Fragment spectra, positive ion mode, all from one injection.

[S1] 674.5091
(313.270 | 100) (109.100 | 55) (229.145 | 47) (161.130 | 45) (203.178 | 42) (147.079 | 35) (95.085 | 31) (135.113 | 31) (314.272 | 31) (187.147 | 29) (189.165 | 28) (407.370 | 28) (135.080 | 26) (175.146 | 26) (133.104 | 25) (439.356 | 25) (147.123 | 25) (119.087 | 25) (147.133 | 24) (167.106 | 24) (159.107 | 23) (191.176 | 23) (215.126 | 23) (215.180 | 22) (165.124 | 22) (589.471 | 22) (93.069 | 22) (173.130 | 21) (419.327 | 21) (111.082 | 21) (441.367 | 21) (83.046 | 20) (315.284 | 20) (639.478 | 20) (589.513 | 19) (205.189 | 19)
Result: Low-mass fragments fit 147.123 C5H15N4O+, 135.080 C9H11O+, 109.100 C8H13+, 95.085 C7H11+, 93.069 C7H9+. Retention time: 13.6 min.

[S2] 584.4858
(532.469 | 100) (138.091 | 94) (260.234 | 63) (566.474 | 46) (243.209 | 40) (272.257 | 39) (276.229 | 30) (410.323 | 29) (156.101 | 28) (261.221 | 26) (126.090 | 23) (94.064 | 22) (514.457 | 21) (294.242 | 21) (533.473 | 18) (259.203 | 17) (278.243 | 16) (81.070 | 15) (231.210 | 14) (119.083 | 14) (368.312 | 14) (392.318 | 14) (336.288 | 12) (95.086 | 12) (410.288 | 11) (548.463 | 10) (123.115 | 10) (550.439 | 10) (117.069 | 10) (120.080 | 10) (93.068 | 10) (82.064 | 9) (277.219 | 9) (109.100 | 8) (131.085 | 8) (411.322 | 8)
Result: Ion C34H66NO6+, likely [M+H]+ of C34H65NO6; structure open. Confidence 0.90. Retention time: 13.6 min.

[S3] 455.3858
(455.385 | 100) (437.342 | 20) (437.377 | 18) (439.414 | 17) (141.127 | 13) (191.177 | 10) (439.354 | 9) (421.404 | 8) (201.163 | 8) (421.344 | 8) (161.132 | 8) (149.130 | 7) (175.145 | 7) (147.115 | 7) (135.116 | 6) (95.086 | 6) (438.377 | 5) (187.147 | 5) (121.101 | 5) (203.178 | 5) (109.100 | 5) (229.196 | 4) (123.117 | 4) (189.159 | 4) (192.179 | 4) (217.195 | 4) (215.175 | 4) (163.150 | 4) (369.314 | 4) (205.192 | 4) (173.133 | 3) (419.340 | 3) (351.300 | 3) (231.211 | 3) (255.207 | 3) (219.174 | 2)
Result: Ion formula C31H51O2+; adduct and structure open. Retention time: 13.7 min.

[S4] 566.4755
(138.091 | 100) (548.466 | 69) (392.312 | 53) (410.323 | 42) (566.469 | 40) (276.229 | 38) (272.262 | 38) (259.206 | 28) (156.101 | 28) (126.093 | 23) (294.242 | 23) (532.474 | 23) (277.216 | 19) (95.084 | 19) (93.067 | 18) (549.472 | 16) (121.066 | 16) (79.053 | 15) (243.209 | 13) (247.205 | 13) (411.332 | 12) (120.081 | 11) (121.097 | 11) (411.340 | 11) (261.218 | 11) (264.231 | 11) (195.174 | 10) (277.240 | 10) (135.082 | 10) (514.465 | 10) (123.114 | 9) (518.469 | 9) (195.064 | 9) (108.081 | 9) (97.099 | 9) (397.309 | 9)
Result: Tentative composition C34H64NO5+. Confidence 0.59. Retention time: 13.7 min.

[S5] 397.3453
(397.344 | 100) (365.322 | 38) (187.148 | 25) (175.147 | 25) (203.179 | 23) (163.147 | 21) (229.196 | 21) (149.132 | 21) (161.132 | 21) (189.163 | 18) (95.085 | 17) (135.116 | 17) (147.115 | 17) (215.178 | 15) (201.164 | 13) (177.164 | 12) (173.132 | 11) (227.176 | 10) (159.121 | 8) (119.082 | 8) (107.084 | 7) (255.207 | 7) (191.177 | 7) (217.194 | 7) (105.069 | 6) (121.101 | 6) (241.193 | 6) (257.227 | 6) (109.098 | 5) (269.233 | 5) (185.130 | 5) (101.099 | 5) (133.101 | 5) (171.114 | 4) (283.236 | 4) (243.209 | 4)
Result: Ion formula C28H45O+; adduct and structure open. Confidence 0.99. Retention time: 13.7 min.

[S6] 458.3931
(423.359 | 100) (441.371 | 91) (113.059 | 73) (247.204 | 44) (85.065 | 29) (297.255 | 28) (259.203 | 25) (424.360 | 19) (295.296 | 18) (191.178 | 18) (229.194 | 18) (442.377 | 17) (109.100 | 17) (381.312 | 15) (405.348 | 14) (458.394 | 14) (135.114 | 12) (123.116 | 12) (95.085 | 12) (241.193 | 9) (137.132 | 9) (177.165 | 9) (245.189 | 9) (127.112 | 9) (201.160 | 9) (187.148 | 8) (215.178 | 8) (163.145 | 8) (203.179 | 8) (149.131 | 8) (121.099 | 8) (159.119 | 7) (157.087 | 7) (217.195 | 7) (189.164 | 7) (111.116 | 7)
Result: Low-mass fragments fit 137.132 C10H17+, 127.112 C8H15O+, 123.116 C9H15+, 111.116 C8H15+, 109.100 C8H13+, 95.085 C7H11+, 85.065 C5H9O+. Retention time: 13.7 min.

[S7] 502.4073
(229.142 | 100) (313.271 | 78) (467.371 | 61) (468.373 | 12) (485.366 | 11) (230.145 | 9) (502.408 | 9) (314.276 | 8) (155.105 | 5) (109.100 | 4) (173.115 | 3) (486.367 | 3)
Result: Tentative composition C28H56NO6+. Retention time: 13.8 min.

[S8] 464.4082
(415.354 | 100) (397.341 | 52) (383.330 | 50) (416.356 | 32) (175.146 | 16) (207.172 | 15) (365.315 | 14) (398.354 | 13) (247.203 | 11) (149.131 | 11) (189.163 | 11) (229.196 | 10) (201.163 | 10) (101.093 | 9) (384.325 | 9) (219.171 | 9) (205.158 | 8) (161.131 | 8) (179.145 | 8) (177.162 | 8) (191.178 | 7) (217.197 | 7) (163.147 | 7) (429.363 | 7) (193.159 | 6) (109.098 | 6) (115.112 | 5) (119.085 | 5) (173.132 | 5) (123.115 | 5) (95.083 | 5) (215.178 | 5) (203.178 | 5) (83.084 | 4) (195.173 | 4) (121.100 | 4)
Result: Tentative composition C29H54NO3+. Confidence 0.86. Retention time: 13.8 min.
Possible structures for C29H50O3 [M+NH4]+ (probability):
COCCC(C)(O)CCC(C)C1CCC2C3CC=C4CC(C)(O)CCC4(C)C3CCC12C 29%
CC(CCC(C)(O)CCCO)C1CCC2C3CC=C4CC(C)(O)CCC4(C)C3CCC12C 7%
COC1CCC2(C)C(CCC(=O)C2CCC2(C)C(=O)CCC2C(C)CCC(C)C(C)C)C1 4%
other 60%

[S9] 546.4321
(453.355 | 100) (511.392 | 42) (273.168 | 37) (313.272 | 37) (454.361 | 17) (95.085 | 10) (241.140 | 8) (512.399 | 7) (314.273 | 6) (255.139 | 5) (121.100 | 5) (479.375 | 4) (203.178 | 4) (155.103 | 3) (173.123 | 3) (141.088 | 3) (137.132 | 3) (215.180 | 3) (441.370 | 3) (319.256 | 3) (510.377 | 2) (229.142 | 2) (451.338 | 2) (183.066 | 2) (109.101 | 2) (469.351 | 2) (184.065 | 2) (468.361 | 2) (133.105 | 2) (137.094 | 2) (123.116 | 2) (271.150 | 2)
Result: Tentative composition C30H60NO7+. Retention time: 13.8 min.

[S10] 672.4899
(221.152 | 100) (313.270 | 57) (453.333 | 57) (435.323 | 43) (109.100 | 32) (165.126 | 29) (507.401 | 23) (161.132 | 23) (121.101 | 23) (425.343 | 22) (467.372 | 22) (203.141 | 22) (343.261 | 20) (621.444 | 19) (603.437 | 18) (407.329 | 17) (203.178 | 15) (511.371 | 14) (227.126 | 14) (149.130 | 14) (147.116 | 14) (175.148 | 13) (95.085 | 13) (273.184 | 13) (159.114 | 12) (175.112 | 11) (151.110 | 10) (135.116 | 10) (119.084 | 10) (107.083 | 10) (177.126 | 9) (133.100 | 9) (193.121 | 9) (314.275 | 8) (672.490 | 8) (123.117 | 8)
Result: Ranked ion formulas (unconfirmed): C35H72NNaO7P+ (score 0.19, explains 96%). Low-mass fragments fit 147.116 C11H15+, 135.116 C10H15+, 123.117 C9H15+, 109.100 C8H13+, 95.085 C7H11+. Retention time: 13.9 min.

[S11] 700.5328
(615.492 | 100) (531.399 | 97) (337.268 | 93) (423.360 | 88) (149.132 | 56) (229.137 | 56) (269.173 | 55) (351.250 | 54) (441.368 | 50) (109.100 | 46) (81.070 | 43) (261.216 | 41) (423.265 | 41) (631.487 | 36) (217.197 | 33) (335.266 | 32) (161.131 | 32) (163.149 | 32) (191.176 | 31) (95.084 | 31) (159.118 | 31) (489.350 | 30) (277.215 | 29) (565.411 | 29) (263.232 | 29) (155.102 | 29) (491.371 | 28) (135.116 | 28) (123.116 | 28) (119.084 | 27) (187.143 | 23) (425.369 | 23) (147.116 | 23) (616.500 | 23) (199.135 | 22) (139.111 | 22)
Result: Low-mass fragments fit 147.116 C11H15+, 139.111 C9H15O+, 135.116 C10H15+, 123.116 C9H15+, 109.100 C8H13+, 81.070 C6H9+. Retention time: 13.9 min.

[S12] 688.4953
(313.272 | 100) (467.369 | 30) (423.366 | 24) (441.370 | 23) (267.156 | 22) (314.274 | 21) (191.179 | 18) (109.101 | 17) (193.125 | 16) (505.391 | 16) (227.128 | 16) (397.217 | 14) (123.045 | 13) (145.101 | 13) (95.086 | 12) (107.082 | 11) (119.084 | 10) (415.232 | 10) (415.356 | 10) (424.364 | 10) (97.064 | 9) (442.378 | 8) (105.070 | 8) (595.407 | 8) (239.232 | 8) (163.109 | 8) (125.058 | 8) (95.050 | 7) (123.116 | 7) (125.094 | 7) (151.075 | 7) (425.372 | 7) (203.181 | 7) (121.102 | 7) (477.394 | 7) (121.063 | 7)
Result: Tentative composition C37H70NO10+. A better scan would help confirm this. Confidence 0.59. Retention time: 13.9 min.

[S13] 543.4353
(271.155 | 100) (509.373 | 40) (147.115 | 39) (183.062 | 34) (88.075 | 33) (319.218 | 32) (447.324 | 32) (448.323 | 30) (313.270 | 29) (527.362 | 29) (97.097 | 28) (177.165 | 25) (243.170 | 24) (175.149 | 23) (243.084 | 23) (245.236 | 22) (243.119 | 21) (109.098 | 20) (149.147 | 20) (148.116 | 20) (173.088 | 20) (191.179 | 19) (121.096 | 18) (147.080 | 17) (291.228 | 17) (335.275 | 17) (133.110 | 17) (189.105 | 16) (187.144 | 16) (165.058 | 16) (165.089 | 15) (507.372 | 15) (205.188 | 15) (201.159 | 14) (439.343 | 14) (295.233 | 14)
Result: Ion formula C30H59N2O6+; adduct and structure open. Another ion of the same compound would help confirm this. Retention time: 13.9 min.

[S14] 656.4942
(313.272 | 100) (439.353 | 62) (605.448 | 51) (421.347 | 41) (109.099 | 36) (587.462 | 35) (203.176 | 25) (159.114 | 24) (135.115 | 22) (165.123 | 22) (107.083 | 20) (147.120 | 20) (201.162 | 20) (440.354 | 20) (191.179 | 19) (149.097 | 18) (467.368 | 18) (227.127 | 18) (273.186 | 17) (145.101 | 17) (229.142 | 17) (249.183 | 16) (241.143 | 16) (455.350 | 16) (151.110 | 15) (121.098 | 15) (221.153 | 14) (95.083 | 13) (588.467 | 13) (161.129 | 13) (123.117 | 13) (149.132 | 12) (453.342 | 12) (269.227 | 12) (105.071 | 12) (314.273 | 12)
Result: Low-mass fragments fit 135.115 C10H15+, 123.117 C9H15+. Retention time: 13.9 min.

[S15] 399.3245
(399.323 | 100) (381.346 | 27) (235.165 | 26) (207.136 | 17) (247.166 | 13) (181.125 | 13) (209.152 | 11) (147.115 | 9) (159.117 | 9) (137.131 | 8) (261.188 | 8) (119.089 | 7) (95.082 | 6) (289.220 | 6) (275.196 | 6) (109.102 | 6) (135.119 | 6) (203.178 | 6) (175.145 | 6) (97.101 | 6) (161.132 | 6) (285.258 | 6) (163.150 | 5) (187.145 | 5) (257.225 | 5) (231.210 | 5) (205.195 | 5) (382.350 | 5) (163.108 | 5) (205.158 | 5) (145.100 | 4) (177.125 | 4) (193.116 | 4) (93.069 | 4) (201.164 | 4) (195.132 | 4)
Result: Tentative composition C27H43O2+. Retention time: 13.9 min.

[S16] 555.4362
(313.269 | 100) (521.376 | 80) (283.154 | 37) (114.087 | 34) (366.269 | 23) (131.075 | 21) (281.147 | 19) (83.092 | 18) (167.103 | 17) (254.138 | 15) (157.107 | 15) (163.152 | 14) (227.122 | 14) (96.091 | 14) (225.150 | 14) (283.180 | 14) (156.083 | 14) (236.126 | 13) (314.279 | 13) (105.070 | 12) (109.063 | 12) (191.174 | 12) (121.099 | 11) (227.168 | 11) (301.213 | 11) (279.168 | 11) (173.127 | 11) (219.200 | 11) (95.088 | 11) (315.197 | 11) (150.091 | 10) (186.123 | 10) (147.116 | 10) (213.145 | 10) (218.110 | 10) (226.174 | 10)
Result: Ion formula C31H59N2O6+; adduct and structure open. Another ion of the same compound would help confirm this. Retention time: 13.9 min.

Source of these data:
Species: Euphorbia myrsinites
Mass spectrometer: Maxis II q-TOF
Preparation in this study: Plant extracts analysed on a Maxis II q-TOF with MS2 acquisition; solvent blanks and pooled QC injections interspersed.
Data set: Various plant parts
Tags: Euphorbia, LC-MS
